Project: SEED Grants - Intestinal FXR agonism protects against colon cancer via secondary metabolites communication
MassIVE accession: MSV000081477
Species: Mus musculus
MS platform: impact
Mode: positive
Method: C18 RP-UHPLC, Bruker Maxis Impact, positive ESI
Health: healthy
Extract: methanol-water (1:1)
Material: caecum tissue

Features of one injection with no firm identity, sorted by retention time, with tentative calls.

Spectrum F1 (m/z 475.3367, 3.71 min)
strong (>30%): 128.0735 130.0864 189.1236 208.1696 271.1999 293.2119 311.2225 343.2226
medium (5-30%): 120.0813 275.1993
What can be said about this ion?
Small ions: 130.0864 C6H12NO2+. Tentative formulas, best first: C24H47N2O7+ (score 0.13, explains 58%). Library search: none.

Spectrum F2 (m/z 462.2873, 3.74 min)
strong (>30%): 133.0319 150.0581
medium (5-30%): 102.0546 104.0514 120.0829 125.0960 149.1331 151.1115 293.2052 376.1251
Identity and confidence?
Ion formula probably C23H44NO6S+.
Peak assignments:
- 102.0546 C4H8NO2+
- 120.0829 C5H14NS+
- 125.0960 C8H13O+
- 133.0319 C5H9O2S+
- 149.1331 C11H17+
- 150.0581 C5H12NO2S+
- 151.1115 C10H15O+

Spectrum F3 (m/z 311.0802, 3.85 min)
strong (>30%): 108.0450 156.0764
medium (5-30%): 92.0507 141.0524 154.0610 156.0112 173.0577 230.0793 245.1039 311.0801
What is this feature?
[M+H]+ of C12H14N4O4S, probably Sulfadimethoxine, COc1cc(NS(=O)(=O)c2ccc(N)cc2)nc(OC)n1. Class: Benzene and substituted derivatives.
Peak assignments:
- 108.0450 C6H6NO+
- 154.0610 C6H8N3O2+ (*Nc1cc(OC)nc(OC)n1)
- 156.0112 C6H6NO2S+ (*S(=O)(=O)c1ccc(N)cc1)
- 156.0764 C6H10N3O2+ (*Nc1cc(OC)nc(OC)n1)
- 173.0577 C9H7N3O+•
- 311.0801 C12H15N4O4S+ (precursor)
Ranked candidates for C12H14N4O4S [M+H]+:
- Sulfadimethoxine, COc1cc(NS(=O)(=O)c2ccc(N)cc2)nc(OC)n1 (78%)
- sulphamoprine, COc1cc(OC)nc(NS(=O)(=O)c2ccc(N)cc2)n1 (9%)
- Sulfadoxine, COc1ncnc(NS(=O)(=O)c2ccc(N)cc2)c1OC (5%)
- none of these (8%)

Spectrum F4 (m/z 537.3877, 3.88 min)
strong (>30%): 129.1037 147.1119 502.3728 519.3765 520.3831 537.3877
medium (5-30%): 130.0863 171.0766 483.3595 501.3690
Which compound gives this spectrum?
Likely formula C30H52N2O6 ([M+H]+, ion C30H53N2O6+).

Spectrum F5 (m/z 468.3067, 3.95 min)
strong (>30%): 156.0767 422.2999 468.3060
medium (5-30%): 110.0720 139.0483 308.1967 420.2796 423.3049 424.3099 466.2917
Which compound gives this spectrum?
Likely formula C24H41N3O6 ([M+H]+, ion C24H42N3O6+). This scan alone may not settle the call.
Peak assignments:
- 156.0767 C6H10N3O2+
- 308.1967 C16H26N3O3+
- 422.2999 C23H40N3O4+ loss of CH2O2
- 468.3060 C24H42N3O6+ (precursor)

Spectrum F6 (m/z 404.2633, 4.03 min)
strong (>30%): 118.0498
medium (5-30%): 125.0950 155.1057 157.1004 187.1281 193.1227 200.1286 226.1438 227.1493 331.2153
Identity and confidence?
Ion formula probably C20H38NO7+.
Peak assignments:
- 118.0498 C4H8NO3+
- 125.0950 C8H13O+
- 155.1057 C9H15O2+
- 157.1004 C12H13+
- 193.1227 C12H17O2+
- 200.1286 C10H18NO3+
- 226.1438 C12H20NO3+

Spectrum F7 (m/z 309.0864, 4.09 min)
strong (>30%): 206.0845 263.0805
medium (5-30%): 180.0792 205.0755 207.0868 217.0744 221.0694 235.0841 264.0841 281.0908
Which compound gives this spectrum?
Likely formula C17H12N2O4 ([M+H]+, ion C17H13N2O4+). This scan alone may not settle the call.
Peak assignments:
- 205.0755 C14H9N2+
- 263.0805 C16H11N2O2+ loss of CH2O2
- 281.0908 C16H13N2O3+ loss of CO
Ranked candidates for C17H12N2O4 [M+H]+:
- Flazin, O=C(O)c1cc2c([nH]c3ccccc32)c(-c2ccc(CO)o2)n1 (38%)
- Chaetominedione, O=c1[nH]c(O)c2cc3ccccc3nc2c1-c1ccc(CO)o1 (7%)
- none of these (55%)

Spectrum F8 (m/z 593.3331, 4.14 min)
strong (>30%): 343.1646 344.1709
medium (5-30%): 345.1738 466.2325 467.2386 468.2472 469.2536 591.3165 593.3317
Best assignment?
Likely formula C33H44N4O6 ([M+H]+, ion C33H45N4O6+). Class: Tetrapyrroles and derivatives.
Peak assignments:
- 343.1646 C19H23N2O4+
- 466.2325 C26H32N3O5+
- 468.2472 C26H34N3O5+
- 593.3317 C33H45N4O6+ (precursor)
Ranked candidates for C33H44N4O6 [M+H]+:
- CCC1=C(C)C(=O)NC1CC1=NC(=Cc2[nH]c(CC3NC(=O)C(CC)C3C)c(C)c2CCC(=O)O)C(CCC(=O)O)=C1C (in silico) (12%)
- CCC=C(C)C(Cc1[nH]c(C=C2N=C(CC3NC(=O)C(C)=C3CC)C(C)=C2CCC(=O)O)c(CCC(=O)O)c1C)NC=O (4%)
- none of these (84%)

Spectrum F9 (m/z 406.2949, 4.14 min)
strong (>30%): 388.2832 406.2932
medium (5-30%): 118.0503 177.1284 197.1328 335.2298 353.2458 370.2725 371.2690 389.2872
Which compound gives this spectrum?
Likely formula C24H39NO4 ([M+H]+, ion C24H40NO4+). Class: Steroids and steroid derivatives.
Peak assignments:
- 118.0503 C4H8NO3+
- 197.1328 C15H17+
- 353.2458 C24H33O2+ loss of 2 H2O + NH3
- 370.2725 C24H36NO2+ loss of 2 H2O
- 388.2832 C24H38NO3+ loss of H2O
- 406.2932 C24H40NO4+ (precursor)
Ranked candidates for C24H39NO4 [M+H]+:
- CC(CCC(=O)O)C1CCC2C3C(=NO)CC4CC(O)CCC4(C)C3CCC12C (13%)
- CC(CCC(=O)O)C1CCC2C3NC(=O)CC4CC(O)CCC4(C)C3CCC12C (10%)
- CC(CCC(=O)O)C1CCC2C3CCC4CC(O)CCC4(C)C3CC(=O)NC12C (6%)
- CC(CCC(=O)O)C1CCC2C3C(N)C(=O)C4CC(O)CCC4(C)C3CCC12C (in silico) (6%)
- CC(CCC(=O)O)C1CCC2C1(C)CCC1C3(C)CCC(O)CC3CC(=O)C12N (4%)
- none of these (61%)

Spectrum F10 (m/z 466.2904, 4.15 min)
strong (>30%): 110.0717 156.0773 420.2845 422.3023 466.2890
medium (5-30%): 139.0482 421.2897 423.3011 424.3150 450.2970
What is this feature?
Ion formula probably C24H40N3O6+.
Peak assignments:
- 110.0717 C5H8N3+
- 156.0773 C6H10N3O2+
- 420.2845 C23H38N3O4+ loss of CH2O2
- 466.2890 C24H40N3O6+ (precursor)

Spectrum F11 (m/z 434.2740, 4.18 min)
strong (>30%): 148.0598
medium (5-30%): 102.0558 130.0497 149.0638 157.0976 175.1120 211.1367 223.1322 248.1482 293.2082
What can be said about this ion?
Small ions: 130.0497 C5H8NO3+. Tentative formulas, best first: C21H40NO8+ (score 0.40, explains 44%). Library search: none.

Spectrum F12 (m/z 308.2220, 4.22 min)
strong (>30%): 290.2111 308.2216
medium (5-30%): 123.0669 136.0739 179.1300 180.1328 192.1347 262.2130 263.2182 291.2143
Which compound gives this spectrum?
The ion is C18H30NO3+. This scan alone may not settle the call.
Peak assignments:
- 179.1300 C11H17NO+•
- 290.2111 C18H28NO2+ loss of H2O
- 308.2216 C18H30NO3+ (precursor)
Ranked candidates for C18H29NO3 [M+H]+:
- O=C(O)CC1(CN2CC3(CCCCC3)CC2=O)CCCCC1 (14%)
- none of these (86%)

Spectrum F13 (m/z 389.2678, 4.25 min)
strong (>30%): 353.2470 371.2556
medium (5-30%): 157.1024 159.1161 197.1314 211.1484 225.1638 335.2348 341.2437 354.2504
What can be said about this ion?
Likely CC(CCC(=O)O)C1CCC2C3C(O)C(O)C4CC(O)CCC4(C)C3CC(O)C12C or a close isomer (C24H40O6, [M+H-2H2O]+). Class: Steroids and steroid derivatives.
Peak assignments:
- 159.1161 C12H15+
- 197.1314 C15H17+
- 211.1484 C16H19+
- 225.1638 C17H21+
- 353.2470 C24H33O2+ loss of 2 H2O
Ranked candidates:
- 3beta,7alpha,12alpha-Trihydroxychol-5-en-24-oic Acid, CC(CCC(=O)O)C1CCC2C3C(O)C=C4CC(O)CCC4(C)C3CC(O)C12C as [M+H-H2O]+ (11%)
- CC(CCC(=O)O)C1CCC2C3C(O)C(O)C4CC(O)CCC4(C)C3CC(O)C12C as [M+H-2H2O]+ (5%)
- CC(CCC(=O)O)C1CCC2C3C(=O)C(O)C4CC(O)CCC4(C)C3CCC12C as [M+H-H2O]+ (4%)
- none of these (80%)

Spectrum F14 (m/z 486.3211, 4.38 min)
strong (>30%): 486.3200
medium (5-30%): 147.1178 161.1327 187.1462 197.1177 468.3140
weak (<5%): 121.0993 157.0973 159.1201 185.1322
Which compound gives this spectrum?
Ion formula probably C29H44NO5+.

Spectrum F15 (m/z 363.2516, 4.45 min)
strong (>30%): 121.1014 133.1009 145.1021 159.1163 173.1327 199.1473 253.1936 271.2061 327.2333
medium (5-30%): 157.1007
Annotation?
Likely formula C22H34O4 ([M+H]+, ion C22H35O4+). Class: Steroids and steroid derivatives.
Peak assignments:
- 121.1014 C9H13+
- 133.1009 C10H13+
- 157.1007 C12H13+
- 159.1163 C12H15+
- 173.1327 C13H17+
- 199.1473 C15H19+
- 253.1936 C19H25+
- 271.2061 C19H27O+ loss of C3H8O3
Ranked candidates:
- Dinorhyocholic acid, CC(C(=O)O)C1CCC2C3C(O)C(O)C4CC(O)CCC4(C)C3CCC12C as [M+H-H2O]+ (12%)
- CC1C(=O)OC2CC3C4CCC5CC(O)C(O)CC5(C)C4CCC3(C)C21 as [M+H]+ (9%)
- CC(C(=O)O)C1CCC2C3CCC4CC(O)CCC4(C)C3C(=O)CC12C as [M+H]+ (8%)
- Dinoravicholic acid, CC(C(=O)O)C1C(O)CC2C3C(O)CC4CC(O)CCC4(C)C3CCC21C as [M+H-H2O]+ (7%)
- none of these (64%)

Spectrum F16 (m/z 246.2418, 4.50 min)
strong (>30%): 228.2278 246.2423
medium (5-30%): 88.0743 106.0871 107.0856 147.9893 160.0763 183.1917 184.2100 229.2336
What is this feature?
The ion is C14H32NO2+. This scan alone may not settle the call.

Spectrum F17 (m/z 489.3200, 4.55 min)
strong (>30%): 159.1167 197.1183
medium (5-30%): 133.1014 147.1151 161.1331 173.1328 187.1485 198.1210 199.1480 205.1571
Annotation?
Ion formula probably C29H45O6+.

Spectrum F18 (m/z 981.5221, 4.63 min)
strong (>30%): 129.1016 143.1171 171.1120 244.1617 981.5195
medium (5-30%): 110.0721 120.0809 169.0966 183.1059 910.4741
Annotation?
Small ions: 169.0966 C8H13N2O2+, 120.0809 C8H10N+. Formula: undetermined. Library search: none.

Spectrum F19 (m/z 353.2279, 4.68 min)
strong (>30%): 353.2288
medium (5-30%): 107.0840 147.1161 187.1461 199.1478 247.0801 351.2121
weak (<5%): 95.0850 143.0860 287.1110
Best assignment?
Ion formula probably C18H34NaO5+. This scan alone may not settle the call.

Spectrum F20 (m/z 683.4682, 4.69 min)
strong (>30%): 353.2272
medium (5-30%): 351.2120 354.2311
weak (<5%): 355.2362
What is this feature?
Ion formula probably C36H68NaO10+.

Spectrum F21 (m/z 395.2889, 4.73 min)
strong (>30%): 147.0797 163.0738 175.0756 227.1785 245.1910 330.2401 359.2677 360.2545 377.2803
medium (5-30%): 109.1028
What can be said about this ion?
Neutral losses: 2 H2O to 359.2677. Formula: undetermined. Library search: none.

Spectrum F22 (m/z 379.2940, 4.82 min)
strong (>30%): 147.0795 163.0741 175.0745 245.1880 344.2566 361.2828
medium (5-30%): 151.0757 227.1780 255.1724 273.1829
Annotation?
Ion formula probably C22H39N2O3+.
Peak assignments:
- 147.0795 C10H11O+
- 151.0757 C9H11O2+
- 163.0741 C10H11O2+
- 175.0745 C11H11O2+
- 344.2566 C22H34NO2+ loss of H2O + NH3
- 361.2828 C22H37N2O2+ loss of H2O

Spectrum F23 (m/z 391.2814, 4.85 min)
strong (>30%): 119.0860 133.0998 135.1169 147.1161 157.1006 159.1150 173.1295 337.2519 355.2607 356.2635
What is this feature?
The ion is C24H39O4+. This scan alone may not settle the call.

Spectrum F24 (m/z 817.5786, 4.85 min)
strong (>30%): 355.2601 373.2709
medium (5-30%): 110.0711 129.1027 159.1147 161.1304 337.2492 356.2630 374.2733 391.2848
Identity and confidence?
The ion is C48H81O10+. This scan alone may not settle the call.

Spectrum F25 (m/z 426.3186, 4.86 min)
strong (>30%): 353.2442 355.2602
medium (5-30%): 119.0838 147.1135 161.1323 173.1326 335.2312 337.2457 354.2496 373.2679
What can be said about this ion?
The ion is C24H44NO5+. This scan alone may not settle the call. Some main peaks are unassigned, so the spectrum may be mixed.

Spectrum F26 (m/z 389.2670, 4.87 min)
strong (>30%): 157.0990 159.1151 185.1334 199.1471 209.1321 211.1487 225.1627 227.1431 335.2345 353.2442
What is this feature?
The ion is C24H37O4+.

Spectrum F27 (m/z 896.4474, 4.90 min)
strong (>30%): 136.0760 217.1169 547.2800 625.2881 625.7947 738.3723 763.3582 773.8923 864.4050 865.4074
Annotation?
Neutral losses: CH5N to 865.4074. Small ions: 136.0760 C8H10NO+. Formula: undetermined. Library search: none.

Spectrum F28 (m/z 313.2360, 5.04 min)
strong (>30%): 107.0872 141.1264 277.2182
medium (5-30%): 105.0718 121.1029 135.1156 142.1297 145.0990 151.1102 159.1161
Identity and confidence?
Ion formula probably C18H33O4+.

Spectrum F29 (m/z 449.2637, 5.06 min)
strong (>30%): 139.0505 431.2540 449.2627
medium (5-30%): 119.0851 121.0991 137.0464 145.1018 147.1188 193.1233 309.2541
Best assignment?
Ion formula probably C24H37N2O6+.
Peak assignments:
- 119.0851 C9H11+
- 137.0464 C7H7NO2+•
- 139.0505 C6H7N2O2+
- 145.1018 C11H13+
- 309.2541 C18H33N2O2+
- 431.2540 C24H35N2O5+ loss of H2O
- 449.2627 C24H37N2O6+ (precursor)

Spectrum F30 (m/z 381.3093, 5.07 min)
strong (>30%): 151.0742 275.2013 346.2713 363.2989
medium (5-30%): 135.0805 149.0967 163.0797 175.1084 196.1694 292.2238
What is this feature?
Ion formula probably C22H41N2O3+. This scan alone may not settle the call.

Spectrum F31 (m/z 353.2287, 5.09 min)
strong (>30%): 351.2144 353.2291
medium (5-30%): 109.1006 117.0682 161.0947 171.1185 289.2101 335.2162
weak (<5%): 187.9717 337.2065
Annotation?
Small ions: 109.1006 C8H13+. Formula: undetermined. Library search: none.

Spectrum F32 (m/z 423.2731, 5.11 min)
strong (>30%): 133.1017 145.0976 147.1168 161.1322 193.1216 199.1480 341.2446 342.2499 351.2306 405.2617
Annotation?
The ion is C24H39O6+. This scan alone may not settle the call.

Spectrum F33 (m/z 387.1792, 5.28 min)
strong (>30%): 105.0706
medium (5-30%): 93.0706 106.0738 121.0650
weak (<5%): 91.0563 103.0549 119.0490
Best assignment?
Likely formula C22H26O6 ([M+H]+, ion C22H27O6+). This scan alone may not settle the call.
Peak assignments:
- 93.0706 C7H9+
- 105.0706 C8H9+
- 121.0650 C8H9O+
Ranked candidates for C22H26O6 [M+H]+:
- Cc1ccc(C2OC3COC(c4ccc(C)cc4)OC3C(C(O)CO)O2)cc1 (33%)
- Cc1ccc(C2OCC(C(O)C(O)C3COC(c4ccc(C)cc4)O3)O2)cc1 (10%)
- Cc1ccc(C2OC3COC(c4ccccc4C)OC3C(C(O)CO)O2)cc1 (5%)
- Cc1cccc(C2OC3COC(c4cccc(C)c4)OC3C(C(O)CO)O2)c1 (4%)
- Cc1ccccc1C1OC2COC(c3ccccc3C)OC2C(C(O)CO)O1 (3%)
- none of these (45%)

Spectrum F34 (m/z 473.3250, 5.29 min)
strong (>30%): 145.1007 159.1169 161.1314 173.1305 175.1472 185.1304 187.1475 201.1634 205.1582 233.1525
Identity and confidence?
Likely formula C29H44O5 ([M+H]+, ion C29H45O5+).
Peak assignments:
- 145.1007 C11H13+
- 159.1169 C12H15+
- 161.1314 C12H17+
- 175.1472 C13H19+
- 187.1475 C14H19+
- 201.1634 C15H21+
- 205.1582 C14H21O+
- 233.1525 C15H21O2+
